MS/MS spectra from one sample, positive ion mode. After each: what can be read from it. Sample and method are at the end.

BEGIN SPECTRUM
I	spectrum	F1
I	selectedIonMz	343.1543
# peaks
163.076 [100.0](C10H11O2+) 105.034 [90.9](C7H5O+) 106.037 [10.0]
164.079 [7.9] 149.060 [4.5](C9H9O2+) 283.027 [4.1]
239.002 [3.1] 77.037 [2.5] 150.985 [2.1]
195.013 [2.1]
END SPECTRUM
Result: Tentatively Di(propylene glycol) dibenzoate, CC(COCC(C)OC(=O)c1ccccc1)OC(=O)c1ccccc1 (C20H22O5, [M+H]+). Class: Benzene and substituted derivatives. Eluted at 6 s.
Structure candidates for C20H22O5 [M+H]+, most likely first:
  Di(propylene glycol) dibenzoate, CC(COCC(C)OC(=O)c1ccccc1)OC(=O)c1ccccc1, p=0.60
  2-(2-benzoyloxypropoxy)propyl benzoate, CC(COC(=O)c1ccccc1)OCC(C)OC(=O)c1ccccc1, p=0.11
  3-(3-benzoyloxypropoxy)propyl benzoate, O=C(OCCCOCCCOC(=O)c1ccccc1)c1ccccc1, p=0.10
  2-(1-benzoyloxypropan-2-yloxy)propyl benzoate, CC(COC(=O)c1ccccc1)OC(C)COC(=O)c1ccccc1, p=0.09
  not listed, p=0.10

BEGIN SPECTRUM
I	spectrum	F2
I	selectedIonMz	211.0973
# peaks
105.034 [100.0](C7H5O+ benzoyl) 149.059 [46.4](C9H9O2+ (piece *CCOC(=O)c1ccccc1)) 95.049 [10.6](C6H7O+)
150.065 [5.4] 106.039 [5.2] 84.960 [3.7]
END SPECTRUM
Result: [M+H]+ of C11H14O4, probably 2-(2-Hydroxyethoxy)ethyl benzoate, O=C(OCCOCCO)c1ccccc1. Class: Benzene and substituted derivatives. Eluted at 8 s.
Structure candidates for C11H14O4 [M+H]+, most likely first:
  2-(2-Hydroxyethoxy)ethyl benzoate, O=C(OCCOCCO)c1ccccc1, p=0.75
  not listed, p=0.25

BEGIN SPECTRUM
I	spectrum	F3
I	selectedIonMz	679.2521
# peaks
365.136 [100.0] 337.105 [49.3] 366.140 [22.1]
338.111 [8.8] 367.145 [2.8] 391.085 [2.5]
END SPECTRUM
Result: Formula candidates: C40H39O10+ (score 0.15, explains 96%). Eluted at 8 s.

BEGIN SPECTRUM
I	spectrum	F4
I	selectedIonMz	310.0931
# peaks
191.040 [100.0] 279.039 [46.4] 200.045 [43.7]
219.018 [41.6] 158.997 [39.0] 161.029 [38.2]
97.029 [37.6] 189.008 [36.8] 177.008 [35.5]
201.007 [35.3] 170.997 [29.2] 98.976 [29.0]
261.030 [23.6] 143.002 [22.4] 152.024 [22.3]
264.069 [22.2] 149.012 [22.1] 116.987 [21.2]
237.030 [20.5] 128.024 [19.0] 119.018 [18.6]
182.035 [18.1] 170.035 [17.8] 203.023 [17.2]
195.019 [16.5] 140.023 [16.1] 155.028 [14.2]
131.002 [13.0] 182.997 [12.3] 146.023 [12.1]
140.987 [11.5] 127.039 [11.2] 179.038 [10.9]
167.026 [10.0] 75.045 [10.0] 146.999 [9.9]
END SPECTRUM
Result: Fragments with one fitting formula: 75.045 C3H7O2+. Eluted at 16 s.

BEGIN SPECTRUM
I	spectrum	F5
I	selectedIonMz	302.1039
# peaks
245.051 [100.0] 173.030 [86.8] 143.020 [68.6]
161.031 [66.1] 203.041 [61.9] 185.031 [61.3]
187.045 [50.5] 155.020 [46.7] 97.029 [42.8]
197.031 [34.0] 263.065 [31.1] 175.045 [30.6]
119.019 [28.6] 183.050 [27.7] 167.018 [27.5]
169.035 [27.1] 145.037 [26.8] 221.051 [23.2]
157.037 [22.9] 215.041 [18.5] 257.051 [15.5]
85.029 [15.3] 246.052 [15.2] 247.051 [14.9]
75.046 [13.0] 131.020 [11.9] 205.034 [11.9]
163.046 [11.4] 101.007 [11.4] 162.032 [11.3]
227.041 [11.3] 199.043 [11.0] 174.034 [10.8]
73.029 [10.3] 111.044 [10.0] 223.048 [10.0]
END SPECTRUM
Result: Fragments with one fitting formula: 75.046 C3H7O2+, 73.029 C3H5O2+. Eluted at 17 s.

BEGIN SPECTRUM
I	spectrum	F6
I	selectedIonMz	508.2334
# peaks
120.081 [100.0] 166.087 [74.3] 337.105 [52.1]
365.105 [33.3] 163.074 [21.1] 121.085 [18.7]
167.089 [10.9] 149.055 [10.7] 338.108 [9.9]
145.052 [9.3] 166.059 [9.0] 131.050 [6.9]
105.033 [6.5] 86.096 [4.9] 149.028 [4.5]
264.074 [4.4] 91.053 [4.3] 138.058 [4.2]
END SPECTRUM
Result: Unknown. Eluted at 32 s.

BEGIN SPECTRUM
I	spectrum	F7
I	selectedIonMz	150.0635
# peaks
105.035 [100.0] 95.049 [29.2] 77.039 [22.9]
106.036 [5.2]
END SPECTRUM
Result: Ion formula C9H9O2+; adduct and structure open. What was isolated is the M+1 isotope of that ion. Eluted at 37 s.

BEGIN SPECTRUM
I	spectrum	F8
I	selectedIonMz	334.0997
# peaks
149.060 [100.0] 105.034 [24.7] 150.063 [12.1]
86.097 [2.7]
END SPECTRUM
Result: Unknown. Eluted at 44 s.

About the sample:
Sample origin: Homo sapiens
Mass spectrometer: maXis
Preparation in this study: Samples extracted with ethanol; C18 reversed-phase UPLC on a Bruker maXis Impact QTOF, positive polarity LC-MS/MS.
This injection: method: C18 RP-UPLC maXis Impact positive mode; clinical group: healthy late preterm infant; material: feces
